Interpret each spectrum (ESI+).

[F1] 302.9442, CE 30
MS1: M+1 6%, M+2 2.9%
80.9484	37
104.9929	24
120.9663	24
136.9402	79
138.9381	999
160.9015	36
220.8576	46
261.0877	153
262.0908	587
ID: Likely inorganic or metal-containing ion. Confidence 0.80. It comes off at 19 s.

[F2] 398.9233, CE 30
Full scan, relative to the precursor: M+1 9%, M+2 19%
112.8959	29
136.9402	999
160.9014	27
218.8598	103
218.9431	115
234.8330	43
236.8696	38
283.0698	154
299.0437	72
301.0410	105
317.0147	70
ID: Likely inorganic or metal-containing ion. Confidence 0.80. It comes off at 19 s.

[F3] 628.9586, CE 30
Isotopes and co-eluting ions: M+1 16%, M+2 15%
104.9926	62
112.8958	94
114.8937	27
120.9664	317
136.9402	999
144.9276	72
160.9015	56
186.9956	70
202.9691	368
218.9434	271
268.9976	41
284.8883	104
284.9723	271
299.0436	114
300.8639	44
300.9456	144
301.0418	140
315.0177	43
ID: Likely inorganic or metal-containing ion. Confidence 0.80. It comes off at 20 s.

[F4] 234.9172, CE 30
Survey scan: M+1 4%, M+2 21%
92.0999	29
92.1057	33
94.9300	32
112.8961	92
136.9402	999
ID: Likely salt cluster ion: C2H6O6PK2+. Confidence 0.97. It comes off at 20 s.

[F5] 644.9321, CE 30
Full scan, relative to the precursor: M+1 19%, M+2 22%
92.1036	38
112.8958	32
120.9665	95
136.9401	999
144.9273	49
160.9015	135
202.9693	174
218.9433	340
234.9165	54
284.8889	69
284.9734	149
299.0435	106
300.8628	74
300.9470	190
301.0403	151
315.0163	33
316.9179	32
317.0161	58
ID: Likely inorganic or metal-containing ion. Confidence 0.80. It comes off at 20 s.

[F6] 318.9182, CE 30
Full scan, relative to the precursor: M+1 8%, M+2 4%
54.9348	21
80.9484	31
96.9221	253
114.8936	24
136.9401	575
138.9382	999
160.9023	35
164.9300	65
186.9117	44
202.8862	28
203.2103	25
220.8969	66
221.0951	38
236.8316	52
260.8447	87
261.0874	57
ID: Likely inorganic or metal-containing ion. Confidence 0.80. It comes off at 20 s.

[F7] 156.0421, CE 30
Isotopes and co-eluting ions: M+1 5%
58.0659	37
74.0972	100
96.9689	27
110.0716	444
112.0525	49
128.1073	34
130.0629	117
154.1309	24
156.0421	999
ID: Precursor loses CO2 to 112.0525. It comes off at 21 s.

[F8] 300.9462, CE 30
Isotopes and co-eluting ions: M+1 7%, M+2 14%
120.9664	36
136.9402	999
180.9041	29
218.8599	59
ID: Likely salt cluster ion: C6H9O6Na2K2+. Confidence 0.97. It comes off at 22 s.

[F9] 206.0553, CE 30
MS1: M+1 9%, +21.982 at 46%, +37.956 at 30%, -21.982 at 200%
64.9495	23
70.0658	31
84.0814	112	C5H10N+ (loss of H4NaO4P)
86.0969	190	C5H12N+ (loss of H2NaO4P)
92.1039	46
104.9927	55
136.1546	25
142.0352	127
146.9818	999	C2H5NaO4P+ (loss of C3H9N)
150.0274	33
164.9300	436
184.1571	59
206.0554	407	C5H14NNaO4P+ (precursor)
ID: [M+Na]+ of C5H14NO4P; best candidate, uncertain: Phosphocholine, C[N+](C)(C)CCOP(=O)([O-])O. Confidence 0.66. It comes off at 22 s.
Ranked candidates for C5H14NO4P [M+Na]+: Phosphocholine, C[N+](C)(C)CCOP(=O)([O-])O: 0.66 | something else: 0.34

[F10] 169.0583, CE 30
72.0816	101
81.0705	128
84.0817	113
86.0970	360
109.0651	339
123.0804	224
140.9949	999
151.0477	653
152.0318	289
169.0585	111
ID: The ion is C5H10N2NaO3+. A better scan would help confirm this. The spectrum may be mixed. It comes off at 22 s.

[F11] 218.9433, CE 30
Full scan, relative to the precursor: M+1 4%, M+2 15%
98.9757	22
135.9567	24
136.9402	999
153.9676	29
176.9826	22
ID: Likely inorganic or metal-containing ion. Confidence 0.80. It comes off at 23 s.

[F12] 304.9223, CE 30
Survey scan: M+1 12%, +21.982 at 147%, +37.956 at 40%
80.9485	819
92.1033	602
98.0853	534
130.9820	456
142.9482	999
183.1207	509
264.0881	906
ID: [M+H]+ of C6H6Cl2N2O4S2; best candidate, uncertain: dichlorphenamide, NS(=O)(=O)c1cc(Cl)c(Cl)c(S(N)(=O)=O)c1. Some main peaks are unassigned, so the spectrum may be mixed. It comes off at 23 s.

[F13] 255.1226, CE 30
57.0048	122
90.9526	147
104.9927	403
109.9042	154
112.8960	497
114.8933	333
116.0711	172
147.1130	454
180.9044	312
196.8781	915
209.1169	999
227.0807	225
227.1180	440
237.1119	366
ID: The ion is C13H19O5+. A better scan would help confirm this. Some main peaks are unassigned, so the spectrum may be mixed. The spectrum may be mixed. It comes off at 24 s.

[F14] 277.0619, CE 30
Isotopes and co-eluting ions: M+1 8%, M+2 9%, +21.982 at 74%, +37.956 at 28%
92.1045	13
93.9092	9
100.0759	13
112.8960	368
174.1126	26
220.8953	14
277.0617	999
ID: Best ion formula, uncertain: C8H18KN2O4S+. Another ion of the same compound would help confirm this. It comes off at 24 s.

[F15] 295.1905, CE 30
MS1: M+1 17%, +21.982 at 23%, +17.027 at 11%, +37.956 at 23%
57.0708	425	C4H9+
83.0859	173	C6H11+
85.0291	872	C4H5O2+
92.1017	173
101.0239	504	C4H5O3+ (loss of C13H22O)
112.8963	121
114.8933	613
121.1014	121	C9H13+ (loss of C8H14O4)
133.1013	107	C10H13+ (loss of C7H14O4)
137.0597	115	C8H9O2+ (loss of C9H18O2)
139.1118	300	C9H15O+ (loss of C8H12O3)
175.1115	326	C12H15O+ (loss of C5H12O3)
193.1220	330	C12H17O2+ (loss of C5H10O2)
203.1061	139
221.1171	999	C13H17O3+ (loss of C4H10O)
239.1278	225	C13H19O4+ (loss of C4H8)
277.1798	112	C17H25O3+ (loss of H2O)
295.1894	279	C17H27O4+ (precursor)
ID: C17H27O4+; most likely C17H26O4 as [M+H]+. No structure assigned. Confidence 0.85. It comes off at 24 s.

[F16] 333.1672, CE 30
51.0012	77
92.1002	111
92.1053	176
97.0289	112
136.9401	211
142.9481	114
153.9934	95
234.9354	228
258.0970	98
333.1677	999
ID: Best ion formula, uncertain: C17H26NaO5+. Another ion of the same compound would help confirm this. The spectrum may be mixed. It comes off at 25 s.

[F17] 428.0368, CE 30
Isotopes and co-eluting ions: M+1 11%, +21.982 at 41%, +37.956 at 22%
67.9526	23
69.0542	22
92.1036	37
97.0287	42	C5H5O2+
132.8342	24
136.0618	999
330.1853	35
348.0701	94
407.8864	31
ID: [M+H]+ of C10H15N5O10P2; best candidate, uncertain: Adenosine 5'-diphosphate, Nc1ncnc2c1ncn2C1OC(COP(=O)(O)OP(=O)(O)O)C(O)C1O. Confidence 0.69. It comes off at 25 s.
Ranked candidates for C10H15N5O10P2 [M+H]+: Adenosine 5'-diphosphate, Nc1ncnc2c1ncn2C1OC(COP(=O)(O)OP(=O)(O)O)C(O)C1O: 0.69 | Adenosine 3',5'-diphosphate, Nc1ncnc2c1ncn2C1OC(COP(=O)(O)O)C(OP(=O)(O)O)C1O: 0.05 | something else: 0.26

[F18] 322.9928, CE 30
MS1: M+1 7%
81.0338	106	C5H5O+
98.9846	283	H4O4P+
104.9926	180
109.0288	974	C6H5O2+
127.0392	999	C6H7O3+ (loss of H6O8P2)
142.9476	131
163.1112	114
168.1038	72
180.9038	69
207.0050	681
213.0585	106
231.9608	76
263.0843	75
ID: The ion is C6H13O11P2+. Class: Organooxygen compounds. A better scan would help confirm this. Confidence 0.97. It comes off at 25 s.
Ranked candidates: Fosfructose, O=P(O)(O)OCC1OC(O)(COP(=O)(O)O)C(O)C1O as [M+H-H2O]+: 0.30 | 1,6-di-O-phosphono-fructose, O=C(COP(=O)(O)O)C(O)C(O)C(O)COP(=O)(O)O as [M+H-H2O]+: 0.05 | Glucose-1,6-diphosphate, O=P(O)(O)OCC1OC(OP(=O)(O)O)C(O)C(O)C1O as [M+H-H2O]+: 0.03 | O=P(O)(O)OCC1OC2(COP(=O)(O)O2)C(O)C1O as [M+H]+: 0.03 | something else: 0.59

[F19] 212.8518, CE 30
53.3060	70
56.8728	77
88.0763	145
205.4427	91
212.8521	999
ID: Likely inorganic or metal-containing ion. A better scan would help confirm this. Confidence 0.78. It comes off at 25 s.

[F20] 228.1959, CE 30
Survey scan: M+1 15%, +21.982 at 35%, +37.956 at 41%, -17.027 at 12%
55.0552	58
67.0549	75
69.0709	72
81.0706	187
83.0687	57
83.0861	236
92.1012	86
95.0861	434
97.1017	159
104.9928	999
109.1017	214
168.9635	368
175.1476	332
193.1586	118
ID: The ion is C13H26NO2+. It comes off at 26 s.

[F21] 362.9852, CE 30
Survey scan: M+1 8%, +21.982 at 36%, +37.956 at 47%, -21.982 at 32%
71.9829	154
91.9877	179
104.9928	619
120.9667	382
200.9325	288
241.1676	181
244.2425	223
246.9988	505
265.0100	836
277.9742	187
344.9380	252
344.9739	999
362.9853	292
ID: C6H14NaO12P2+; most likely C6H14O12P2 as [M+Na]+. No structure assigned. It comes off at 26 s.

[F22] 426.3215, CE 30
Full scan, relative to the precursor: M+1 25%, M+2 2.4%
75.9850	42
92.1013	53
93.1288	37
174.9538	43
199.1472	42
200.1270	38
241.2205	45
278.3368	49
321.1713	44
335.7315	40
337.2551	49
355.2637	999	C24H35O2+ (loss of H9NO3)
373.2729	208
ID: Likely cholic acid, CC(CCC(=O)O)C1CCC2C3C(O)CC4CC(O)CCC4(C)C3CC(O)C12C or a close isomer (C24H40O5, [M+NH4]+). Class: Steroids and steroid derivatives. A better scan would help confirm this. Confidence 0.73. It comes off at 27 s.
Ranked candidates for C24H40O5 [M+NH4]+: cholic acid, CC(CCC(=O)O)C1CCC2C3C(O)CC4CC(O)CCC4(C)C3CC(O)C12C: 0.14 | 1beta,3alpha,7alpha-Trihydroxy-5beta-cholan-24-oic Acid, CC(CCC(=O)O)C1CCC2C3C(O)CC4CC(O)CC(O)C4(C)C3CCC12C: 0.06 | avicholic acid, CC(CCC(=O)O)C1C(O)CC2C3C(O)CC4CC(O)CCC4(C)C3CCC21C: 0.06 | CC(CCC(=O)O)C1CC(O)C2C3CCC4CC(O)CCC4(C)C3C(O)CC12C: 0.04 | 3a,7a,14a-(OH)3-5b-cholanic acid, CC(CCC(=O)O)C1CCC2(O)C3C(O)CC4CC(O)CCC4(C)C3CCC12C: 0.03 | something else: 0.67

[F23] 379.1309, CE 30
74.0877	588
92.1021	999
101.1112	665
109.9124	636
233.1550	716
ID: The ion is C21H24KO4+. Another ion of the same compound would help confirm this. Some main peaks are unassigned, so the spectrum may be mixed. The spectrum may be mixed. It comes off at 27 s.

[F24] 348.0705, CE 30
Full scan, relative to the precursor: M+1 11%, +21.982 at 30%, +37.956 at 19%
67.0208	44
87.9865	48
92.1054	53
97.0292	44	C5H5O2+
136.0618	999
242.7581	55
ID: [M+H]+ of C10H14N5O7P; best candidate, uncertain: adenosine 5'-monophosphate, Nc1ncnc2c1ncn2C1OC(COP(=O)(O)O)C(O)C1O. Confidence 0.56. It comes off at 27 s.
Ranked candidates for C10H14N5O7P [M+H]+: adenosine 5'-monophosphate, Nc1ncnc2c1ncn2C1OC(COP(=O)(O)O)C(O)C1O: 0.56 | 2'-Adenylic acid, Nc1ncnc2c1ncn2C1OC(CO)C(O)C1OP(=O)(O)O: 0.04 | something else: 0.40

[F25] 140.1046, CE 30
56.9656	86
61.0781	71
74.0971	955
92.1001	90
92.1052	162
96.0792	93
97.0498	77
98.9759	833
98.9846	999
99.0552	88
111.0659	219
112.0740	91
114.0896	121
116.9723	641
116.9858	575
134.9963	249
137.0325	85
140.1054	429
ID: Fragments with one fitting formula: 74.0971 C4H12N+. The spectrum may be mixed. It comes off at 27 s.

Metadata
Source: Homo sapiens
Instrument: Thermo Q Exactive Orbitrap
Method: lipidomics, positive mode
Material: cultured CD34+-derived reticulocytes
Extract: MeOH:MeCN:H2O (5:3:2)
Title: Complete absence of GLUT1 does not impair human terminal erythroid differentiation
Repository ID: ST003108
